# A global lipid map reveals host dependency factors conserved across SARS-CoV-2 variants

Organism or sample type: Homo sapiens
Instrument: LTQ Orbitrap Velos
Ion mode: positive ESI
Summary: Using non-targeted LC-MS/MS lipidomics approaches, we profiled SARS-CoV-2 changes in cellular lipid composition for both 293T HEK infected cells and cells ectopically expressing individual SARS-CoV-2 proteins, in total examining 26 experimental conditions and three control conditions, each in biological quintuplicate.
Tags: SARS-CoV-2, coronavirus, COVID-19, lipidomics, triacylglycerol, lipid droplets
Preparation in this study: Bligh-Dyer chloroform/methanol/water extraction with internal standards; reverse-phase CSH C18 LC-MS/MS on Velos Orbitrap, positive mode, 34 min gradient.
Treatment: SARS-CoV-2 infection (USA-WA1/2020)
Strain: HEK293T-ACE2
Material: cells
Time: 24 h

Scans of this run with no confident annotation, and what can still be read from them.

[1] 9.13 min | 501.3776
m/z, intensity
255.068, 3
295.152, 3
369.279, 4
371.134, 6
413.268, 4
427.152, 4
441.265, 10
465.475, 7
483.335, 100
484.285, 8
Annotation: Ion formula C26H54NaO7+; adduct and structure open. Another ion of the same compound would help confirm this.

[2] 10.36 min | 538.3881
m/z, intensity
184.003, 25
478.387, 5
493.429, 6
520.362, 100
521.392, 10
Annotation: Best ion formula, uncertain: C27H57NO7P+. Much of the strong signal is not assigned to this ion.

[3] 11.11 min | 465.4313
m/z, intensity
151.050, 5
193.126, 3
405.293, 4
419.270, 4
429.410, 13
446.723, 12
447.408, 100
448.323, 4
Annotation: Ion formula C30H57O3+; adduct and structure open. A better scan would help confirm this. Much of the strong signal is not assigned to this ion.

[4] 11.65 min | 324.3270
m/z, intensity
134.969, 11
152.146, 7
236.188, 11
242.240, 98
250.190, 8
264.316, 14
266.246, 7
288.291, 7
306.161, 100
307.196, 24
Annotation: Ion formula C21H42NO+; adduct and structure open. A better scan would help confirm this. Much of the strong signal is not assigned to this ion.

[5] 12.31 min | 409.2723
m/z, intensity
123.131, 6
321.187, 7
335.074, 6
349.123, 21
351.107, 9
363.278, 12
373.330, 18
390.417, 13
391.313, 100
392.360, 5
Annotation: Ion formula C22H42KO4+; adduct and structure open. Another ion of the same compound would help confirm this. Much of the strong signal is not assigned to this ion.

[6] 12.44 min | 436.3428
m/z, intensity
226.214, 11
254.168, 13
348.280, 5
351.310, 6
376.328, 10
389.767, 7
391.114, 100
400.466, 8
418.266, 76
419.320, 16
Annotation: Best ion formula, uncertain: C26H46NO4+. Much of the strong signal is not assigned to this ion.

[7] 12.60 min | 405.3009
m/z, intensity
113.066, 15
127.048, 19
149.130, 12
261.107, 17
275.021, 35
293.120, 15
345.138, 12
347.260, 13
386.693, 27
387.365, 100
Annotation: Ion formula C25H41O4+; adduct and structure open. A better scan would help confirm this. Much of the strong signal is not assigned to this ion.

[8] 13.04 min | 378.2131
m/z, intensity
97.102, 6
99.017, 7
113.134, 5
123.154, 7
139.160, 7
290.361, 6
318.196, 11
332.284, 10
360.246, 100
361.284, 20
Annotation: Low-mass fragments fit 113.134 C8H17+, 97.102 C7H13+. No formula scored well. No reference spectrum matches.

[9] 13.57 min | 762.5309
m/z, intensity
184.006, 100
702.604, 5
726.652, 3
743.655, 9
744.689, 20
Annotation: Best ion formula, uncertain: C40H77NO10P+.

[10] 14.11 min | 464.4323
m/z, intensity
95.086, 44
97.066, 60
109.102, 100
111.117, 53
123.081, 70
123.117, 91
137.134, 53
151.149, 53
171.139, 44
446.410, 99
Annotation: Low-mass fragments fit 171.139 C10H19O2+, 151.149 C11H19+, 137.134 C10H17+, 123.117 C9H15+, 123.081 C8H11O+, 111.117 C8H15+, 109.102 C8H13+, 97.066 C6H9O+, 95.086 C7H11+. No formula scored well. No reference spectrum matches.

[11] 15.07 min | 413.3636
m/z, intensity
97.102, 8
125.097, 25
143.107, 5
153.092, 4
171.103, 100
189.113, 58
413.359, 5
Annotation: Tentatively 1-O-heptyl 10-O-octyl decanedioate, CCCCCCCCOC(=O)CCCCCCCCC(=O)OCCCCCCC or a related isomer (C25H48O4, [M+H]+).
Peak assignments: 413.359 C25H49O4+ precursor; 189.113 C9H17O4+; 171.103 C9H15O3+; 153.092 C9H13O2+; 143.107 C8H15O2+; 125.097 C8H13O+; 97.102 C7H13+

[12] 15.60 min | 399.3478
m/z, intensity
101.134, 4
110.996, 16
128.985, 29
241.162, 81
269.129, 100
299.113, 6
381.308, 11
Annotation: Ion formula C24H47O4+; adduct and structure open. A better scan would help confirm this. Much of the strong signal is not assigned to this ion.

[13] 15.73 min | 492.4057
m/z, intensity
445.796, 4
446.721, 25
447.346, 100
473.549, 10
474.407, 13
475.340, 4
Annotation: Ion formula C30H54NO4+; adduct and structure open. A better scan would help confirm this.

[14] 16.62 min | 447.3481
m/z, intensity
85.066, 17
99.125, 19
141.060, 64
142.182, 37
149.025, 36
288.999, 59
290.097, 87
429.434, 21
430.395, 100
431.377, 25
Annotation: Best ion formula, uncertain: C28H47O4+. Much of the strong signal is not assigned to this ion.

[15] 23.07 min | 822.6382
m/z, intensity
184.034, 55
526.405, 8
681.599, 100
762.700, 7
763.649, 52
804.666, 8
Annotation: Best ion formula, uncertain: C46H90NNaO7P+. Another ion of the same compound would help confirm this.
